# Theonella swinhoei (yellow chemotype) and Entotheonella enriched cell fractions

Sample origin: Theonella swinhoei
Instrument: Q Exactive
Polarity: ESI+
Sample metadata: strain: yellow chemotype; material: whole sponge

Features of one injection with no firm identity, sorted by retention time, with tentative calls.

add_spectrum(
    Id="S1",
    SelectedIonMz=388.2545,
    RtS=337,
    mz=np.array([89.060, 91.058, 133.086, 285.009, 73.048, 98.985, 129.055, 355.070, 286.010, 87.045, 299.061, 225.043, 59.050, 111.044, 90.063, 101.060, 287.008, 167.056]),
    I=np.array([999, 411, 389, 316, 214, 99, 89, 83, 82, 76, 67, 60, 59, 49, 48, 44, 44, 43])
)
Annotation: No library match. No confident formula. Fragments with one fitting formula: 129.055 C6H9O3+, 89.060 C4H9O2+, 87.045 C4H7O2+, 59.050 C3H7O+. Often a marker: 89.060 (polyethylene glycol unit); isomers are possible.

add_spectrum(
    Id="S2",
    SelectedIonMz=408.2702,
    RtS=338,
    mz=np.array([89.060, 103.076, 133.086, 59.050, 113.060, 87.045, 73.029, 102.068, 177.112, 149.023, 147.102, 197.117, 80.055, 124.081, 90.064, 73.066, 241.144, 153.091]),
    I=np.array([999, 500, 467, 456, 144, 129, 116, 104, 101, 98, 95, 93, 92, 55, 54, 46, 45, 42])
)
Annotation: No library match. No confident formula. Fragments with one fitting formula: 113.060 C6H9O2+, 103.076 C5H11O2+, 89.060 C4H9O2+, 87.045 C4H7O2+, 73.029 C3H5O2+, 59.050 C3H7O+. Often a marker: 89.060 (polyethylene glycol unit); isomers are possible.

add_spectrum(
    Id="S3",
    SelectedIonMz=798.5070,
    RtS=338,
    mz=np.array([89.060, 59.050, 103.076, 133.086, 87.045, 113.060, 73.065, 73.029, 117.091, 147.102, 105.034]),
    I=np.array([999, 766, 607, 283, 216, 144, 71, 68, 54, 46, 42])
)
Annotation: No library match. No confident formula. Fragments with one fitting formula: 113.060 C6H9O2+, 103.076 C5H11O2+, 89.060 C4H9O2+, 87.045 C4H7O2+, 73.065 C4H9O+, 73.029 C3H5O2+, 59.050 C3H7O+. Often a marker: 89.060 (polyethylene glycol unit); isomers are possible.

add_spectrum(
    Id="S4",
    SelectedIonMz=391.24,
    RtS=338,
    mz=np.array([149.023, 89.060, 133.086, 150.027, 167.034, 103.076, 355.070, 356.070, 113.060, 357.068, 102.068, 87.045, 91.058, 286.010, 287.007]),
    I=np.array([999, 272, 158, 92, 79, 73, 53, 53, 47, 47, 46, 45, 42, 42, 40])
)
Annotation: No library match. No confident formula. Fragments with one fitting formula: 103.076 C5H11O2+, 89.060 C4H9O2+. Often a marker: 89.060 (polyethylene glycol unit); isomers are possible.

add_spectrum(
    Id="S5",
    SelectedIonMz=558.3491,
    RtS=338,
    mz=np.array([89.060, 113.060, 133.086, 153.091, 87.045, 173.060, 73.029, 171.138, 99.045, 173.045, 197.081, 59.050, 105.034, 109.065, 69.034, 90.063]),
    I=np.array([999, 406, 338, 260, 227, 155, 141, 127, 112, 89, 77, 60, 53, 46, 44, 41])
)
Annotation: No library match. No confident formula. Fragments with one fitting formula: 113.060 C6H9O2+, 99.045 C5H7O2+, 89.060 C4H9O2+, 87.045 C4H7O2+, 73.029 C3H5O2+, 59.050 C3H7O+. Often a marker: 89.060 (polyethylene glycol unit); isomers are possible.

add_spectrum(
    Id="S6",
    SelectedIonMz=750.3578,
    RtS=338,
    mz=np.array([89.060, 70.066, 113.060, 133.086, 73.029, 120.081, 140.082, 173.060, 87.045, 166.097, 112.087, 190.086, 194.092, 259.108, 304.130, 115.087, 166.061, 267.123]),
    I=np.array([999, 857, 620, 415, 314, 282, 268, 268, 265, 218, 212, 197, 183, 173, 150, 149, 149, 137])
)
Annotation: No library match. No confident formula. Fragments with one fitting formula: 120.081 C8H10N+, 115.087 C5H11N2O+, 113.060 C6H9O2+, 112.087 C5H10N3+, 89.060 C4H9O2+, 87.045 C4H7O2+, 73.029 C3H5O2+, 70.066 C4H8N+. Often a marker: 120.081 (phenylalanine immonium), 89.060 (polyethylene glycol unit), 70.066 (proline immonium); isomers are possible.

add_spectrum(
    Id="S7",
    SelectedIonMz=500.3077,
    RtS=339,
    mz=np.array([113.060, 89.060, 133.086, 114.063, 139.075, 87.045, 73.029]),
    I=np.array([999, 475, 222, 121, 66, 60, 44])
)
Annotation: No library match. No confident formula. Fragments with one fitting formula: 113.060 C6H9O2+, 89.060 C4H9O2+, 87.045 C4H7O2+. Often a marker: 89.060 (polyethylene glycol unit); isomers are possible.

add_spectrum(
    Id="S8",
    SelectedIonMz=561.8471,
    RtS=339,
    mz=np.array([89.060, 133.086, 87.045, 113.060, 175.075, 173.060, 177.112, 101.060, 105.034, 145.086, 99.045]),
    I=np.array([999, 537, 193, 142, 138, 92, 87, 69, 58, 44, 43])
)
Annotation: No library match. No confident formula. Fragments with one fitting formula: 113.060 C6H9O2+, 101.060 C5H9O2+, 89.060 C4H9O2+, 87.045 C4H7O2+. Often a marker: 89.060 (polyethylene glycol unit); isomers are possible.

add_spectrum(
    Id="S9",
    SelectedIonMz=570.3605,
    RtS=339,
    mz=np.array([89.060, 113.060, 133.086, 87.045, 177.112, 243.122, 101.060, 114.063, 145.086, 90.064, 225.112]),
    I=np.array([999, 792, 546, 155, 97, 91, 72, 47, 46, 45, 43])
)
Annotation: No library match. No confident formula. Fragments with one fitting formula: 113.060 C6H9O2+, 101.060 C5H9O2+, 89.060 C4H9O2+, 87.045 C4H7O2+. Often a marker: 89.060 (polyethylene glycol unit); isomers are possible.

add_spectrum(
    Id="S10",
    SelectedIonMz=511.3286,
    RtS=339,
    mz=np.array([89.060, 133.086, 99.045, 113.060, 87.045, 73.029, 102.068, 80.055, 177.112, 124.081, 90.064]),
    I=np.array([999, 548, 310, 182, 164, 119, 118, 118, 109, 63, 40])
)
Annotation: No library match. No confident formula. Fragments with one fitting formula: 113.060 C6H9O2+, 99.045 C5H7O2+, 89.060 C4H9O2+, 87.045 C4H7O2+, 73.029 C3H5O2+. Often a marker: 89.060 (polyethylene glycol unit); isomers are possible.

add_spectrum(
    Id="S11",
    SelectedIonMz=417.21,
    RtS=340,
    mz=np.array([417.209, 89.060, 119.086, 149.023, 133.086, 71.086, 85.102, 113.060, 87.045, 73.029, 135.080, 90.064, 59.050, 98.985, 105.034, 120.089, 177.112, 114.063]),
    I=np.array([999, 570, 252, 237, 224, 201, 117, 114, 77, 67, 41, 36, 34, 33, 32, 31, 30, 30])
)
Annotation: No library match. No confident formula. Fragments with one fitting formula: 119.086 C9H11+, 113.060 C6H9O2+, 89.060 C4H9O2+, 87.045 C4H7O2+, 85.102 C6H13+, 73.029 C3H5O2+, 71.086 C5H11+, 59.050 C3H7O+. Often a marker: 89.060 (polyethylene glycol unit); isomers are possible.

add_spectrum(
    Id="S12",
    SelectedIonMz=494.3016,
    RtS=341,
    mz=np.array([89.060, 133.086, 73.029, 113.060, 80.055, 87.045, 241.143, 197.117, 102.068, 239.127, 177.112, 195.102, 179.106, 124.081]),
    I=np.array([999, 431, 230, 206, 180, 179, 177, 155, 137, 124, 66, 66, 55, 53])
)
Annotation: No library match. No confident formula. Fragments with one fitting formula: 113.060 C6H9O2+, 89.060 C4H9O2+, 87.045 C4H7O2+, 73.029 C3H5O2+. Often a marker: 89.060 (polyethylene glycol unit); isomers are possible.

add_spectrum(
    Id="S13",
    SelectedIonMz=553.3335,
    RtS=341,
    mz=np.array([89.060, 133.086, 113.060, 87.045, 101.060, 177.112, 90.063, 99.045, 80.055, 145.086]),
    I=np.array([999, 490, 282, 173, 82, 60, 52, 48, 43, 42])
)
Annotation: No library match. No confident formula. Fragments with one fitting formula: 113.060 C6H9O2+, 101.060 C5H9O2+, 89.060 C4H9O2+, 87.045 C4H7O2+. Often a marker: 89.060 (polyethylene glycol unit); isomers are possible.

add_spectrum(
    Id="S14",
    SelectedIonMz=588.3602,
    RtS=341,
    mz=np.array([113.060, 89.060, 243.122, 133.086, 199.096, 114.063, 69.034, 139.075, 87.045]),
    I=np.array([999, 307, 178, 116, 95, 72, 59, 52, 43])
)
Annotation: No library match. No confident formula. Fragments with one fitting formula: 113.060 C6H9O2+, 89.060 C4H9O2+, 69.034 C4H5O+. Often a marker: 89.060 (polyethylene glycol unit); isomers are possible.

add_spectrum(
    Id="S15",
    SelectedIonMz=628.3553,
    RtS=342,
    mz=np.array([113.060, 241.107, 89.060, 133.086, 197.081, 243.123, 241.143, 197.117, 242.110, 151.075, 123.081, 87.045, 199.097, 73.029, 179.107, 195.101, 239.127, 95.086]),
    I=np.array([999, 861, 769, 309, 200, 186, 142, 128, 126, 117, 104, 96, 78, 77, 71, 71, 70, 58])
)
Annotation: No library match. No confident formula. Fragments with one fitting formula: 123.081 C8H11O+, 113.060 C6H9O2+, 95.086 C7H11+, 89.060 C4H9O2+, 87.045 C4H7O2+, 73.029 C3H5O2+. Often a marker: 89.060 (polyethylene glycol unit); isomers are possible.

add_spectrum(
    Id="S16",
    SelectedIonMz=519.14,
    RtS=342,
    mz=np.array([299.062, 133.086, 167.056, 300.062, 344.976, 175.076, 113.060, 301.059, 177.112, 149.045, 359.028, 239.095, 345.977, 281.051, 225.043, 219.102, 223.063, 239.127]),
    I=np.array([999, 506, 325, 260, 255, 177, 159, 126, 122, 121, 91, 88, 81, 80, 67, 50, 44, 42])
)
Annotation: Likely siloxane background ion. This scan alone may not settle the call.

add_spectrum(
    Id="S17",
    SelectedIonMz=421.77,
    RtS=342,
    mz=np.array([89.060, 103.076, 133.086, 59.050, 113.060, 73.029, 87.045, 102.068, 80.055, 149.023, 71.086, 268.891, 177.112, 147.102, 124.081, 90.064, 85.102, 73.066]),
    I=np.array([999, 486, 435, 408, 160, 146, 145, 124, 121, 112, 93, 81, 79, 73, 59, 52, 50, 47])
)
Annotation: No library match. No confident formula. Fragments with one fitting formula: 113.060 C6H9O2+, 103.076 C5H11O2+, 89.060 C4H9O2+, 87.045 C4H7O2+, 73.029 C3H5O2+, 71.086 C5H11+, 59.050 C3H7O+. Often a marker: 89.060 (polyethylene glycol unit); isomers are possible.

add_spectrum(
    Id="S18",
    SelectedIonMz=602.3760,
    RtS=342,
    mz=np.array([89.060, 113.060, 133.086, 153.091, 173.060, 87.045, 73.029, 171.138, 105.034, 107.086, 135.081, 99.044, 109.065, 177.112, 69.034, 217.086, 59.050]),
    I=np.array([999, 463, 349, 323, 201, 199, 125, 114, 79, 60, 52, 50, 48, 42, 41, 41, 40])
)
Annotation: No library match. No confident formula. Fragments with one fitting formula: 113.060 C6H9O2+, 107.086 C8H11+, 89.060 C4H9O2+, 87.045 C4H7O2+, 73.029 C3H5O2+. Often a marker: 89.060 (polyethylene glycol unit); isomers are possible.

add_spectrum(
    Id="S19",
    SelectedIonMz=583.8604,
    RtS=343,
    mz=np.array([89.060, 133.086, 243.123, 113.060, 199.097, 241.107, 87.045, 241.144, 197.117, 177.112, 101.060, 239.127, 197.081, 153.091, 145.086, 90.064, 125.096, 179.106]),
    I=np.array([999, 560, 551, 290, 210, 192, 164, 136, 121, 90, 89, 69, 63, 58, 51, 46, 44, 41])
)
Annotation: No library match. No confident formula. Fragments with one fitting formula: 113.060 C6H9O2+, 101.060 C5H9O2+, 89.060 C4H9O2+, 87.045 C4H7O2+. Often a marker: 89.060 (polyethylene glycol unit); isomers are possible.

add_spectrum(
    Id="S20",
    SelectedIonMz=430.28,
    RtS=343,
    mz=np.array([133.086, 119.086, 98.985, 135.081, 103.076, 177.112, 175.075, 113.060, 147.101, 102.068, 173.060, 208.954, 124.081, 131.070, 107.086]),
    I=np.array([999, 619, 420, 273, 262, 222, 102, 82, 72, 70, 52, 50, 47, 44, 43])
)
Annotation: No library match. No confident formula. Fragments with one fitting formula: 119.086 C9H11+, 113.060 C6H9O2+, 103.076 C5H11O2+.

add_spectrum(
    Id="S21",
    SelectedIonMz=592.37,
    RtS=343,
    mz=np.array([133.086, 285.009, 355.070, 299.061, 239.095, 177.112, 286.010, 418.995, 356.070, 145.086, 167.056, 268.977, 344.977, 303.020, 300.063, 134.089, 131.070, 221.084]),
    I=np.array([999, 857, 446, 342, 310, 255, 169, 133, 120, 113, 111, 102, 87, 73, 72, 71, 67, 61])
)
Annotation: Likely siloxane background ion.

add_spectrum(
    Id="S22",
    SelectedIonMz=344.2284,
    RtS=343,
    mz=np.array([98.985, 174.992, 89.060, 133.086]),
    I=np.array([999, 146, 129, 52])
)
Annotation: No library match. No confident formula. Fragments with one fitting formula: 89.060 C4H9O2+.

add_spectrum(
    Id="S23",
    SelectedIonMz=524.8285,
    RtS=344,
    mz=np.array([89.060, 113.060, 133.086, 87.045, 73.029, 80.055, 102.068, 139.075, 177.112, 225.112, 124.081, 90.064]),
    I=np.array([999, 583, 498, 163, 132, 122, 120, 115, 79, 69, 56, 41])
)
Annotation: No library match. No confident formula. Fragments with one fitting formula: 113.060 C6H9O2+, 89.060 C4H9O2+, 87.045 C4H7O2+, 73.029 C3H5O2+. Often a marker: 89.060 (polyethylene glycol unit); isomers are possible.

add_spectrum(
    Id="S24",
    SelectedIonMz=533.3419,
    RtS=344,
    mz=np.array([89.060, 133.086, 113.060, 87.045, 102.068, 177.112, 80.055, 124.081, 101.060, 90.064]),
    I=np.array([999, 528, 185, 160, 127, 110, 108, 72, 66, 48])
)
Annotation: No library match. No confident formula. Fragments with one fitting formula: 113.060 C6H9O2+, 101.060 C5H9O2+, 89.060 C4H9O2+, 87.045 C4H7O2+. Often a marker: 89.060 (polyethylene glycol unit); isomers are possible.

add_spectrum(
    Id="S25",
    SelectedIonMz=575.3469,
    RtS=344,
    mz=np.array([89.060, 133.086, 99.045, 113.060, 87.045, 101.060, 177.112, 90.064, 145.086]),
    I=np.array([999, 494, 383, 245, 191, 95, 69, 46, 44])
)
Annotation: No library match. No confident formula. Fragments with one fitting formula: 113.060 C6H9O2+, 101.060 C5H9O2+, 99.045 C5H7O2+, 89.060 C4H9O2+, 87.045 C4H7O2+. Often a marker: 89.060 (polyethylene glycol unit); isomers are possible.
